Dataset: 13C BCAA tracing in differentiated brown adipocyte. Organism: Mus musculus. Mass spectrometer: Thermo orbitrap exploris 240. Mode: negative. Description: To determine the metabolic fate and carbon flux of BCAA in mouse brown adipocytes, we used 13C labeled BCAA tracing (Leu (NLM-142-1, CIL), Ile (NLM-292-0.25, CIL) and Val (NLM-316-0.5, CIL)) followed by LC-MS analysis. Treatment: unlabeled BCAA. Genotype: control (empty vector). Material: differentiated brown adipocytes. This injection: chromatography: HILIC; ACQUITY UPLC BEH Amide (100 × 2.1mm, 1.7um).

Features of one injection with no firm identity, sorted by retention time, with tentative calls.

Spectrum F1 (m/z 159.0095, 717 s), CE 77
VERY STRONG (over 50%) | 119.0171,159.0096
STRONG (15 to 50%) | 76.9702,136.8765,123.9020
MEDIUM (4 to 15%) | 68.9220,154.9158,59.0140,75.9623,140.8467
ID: Reads as inorganic or metal-containing ion. (p = 0.65)

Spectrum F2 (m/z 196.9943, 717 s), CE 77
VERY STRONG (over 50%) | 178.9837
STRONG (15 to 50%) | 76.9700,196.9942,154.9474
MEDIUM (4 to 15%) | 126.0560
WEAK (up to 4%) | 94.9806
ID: Reads as inorganic or metal-containing ion. (p = 0.80)

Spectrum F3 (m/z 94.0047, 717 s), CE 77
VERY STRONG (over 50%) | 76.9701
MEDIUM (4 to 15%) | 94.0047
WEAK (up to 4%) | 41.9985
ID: Reads as inorganic or metal-containing ion. (p = 0.80)

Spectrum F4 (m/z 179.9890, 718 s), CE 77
VERY STRONG (over 50%) | 179.9890 [precursor]
STRONG (15 to 50%) | 68.9958 [CF3-]
MEDIUM (4 to 15%) | 61.9884
WEAK (up to 4%) | 112.0014,41.9986 [CNO-],59.0140,106.8973,94.0402,133.1761
ID: Best ion formula, uncertain: C3F6NO-. (p = 0.79)

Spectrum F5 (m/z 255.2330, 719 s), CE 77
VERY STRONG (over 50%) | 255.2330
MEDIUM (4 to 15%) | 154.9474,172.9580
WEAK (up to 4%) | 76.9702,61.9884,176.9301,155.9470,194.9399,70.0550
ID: The ion is C16H31O2-.

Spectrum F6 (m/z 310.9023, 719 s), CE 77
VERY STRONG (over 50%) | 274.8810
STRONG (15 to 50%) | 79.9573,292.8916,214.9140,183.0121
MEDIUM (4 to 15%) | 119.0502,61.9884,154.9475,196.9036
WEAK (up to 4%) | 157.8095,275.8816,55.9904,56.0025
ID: Reads as inorganic or metal-containing ion. (p = 0.80)

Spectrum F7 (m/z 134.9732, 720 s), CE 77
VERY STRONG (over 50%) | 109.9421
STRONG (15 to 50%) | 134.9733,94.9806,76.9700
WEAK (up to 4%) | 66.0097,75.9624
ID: Reads as inorganic or metal-containing ion. (p = 0.80)

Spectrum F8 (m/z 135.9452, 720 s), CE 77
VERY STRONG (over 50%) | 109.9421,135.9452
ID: Reads as inorganic or metal-containing ion. (p = 0.80)

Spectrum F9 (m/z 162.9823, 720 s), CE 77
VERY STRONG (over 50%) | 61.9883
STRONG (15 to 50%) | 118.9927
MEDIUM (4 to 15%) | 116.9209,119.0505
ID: Best ion formula, uncertain: C3F5O2-. This scan alone may not settle the call. Much of the strong signal is not assigned to this ion. The spectrum may be mixed.
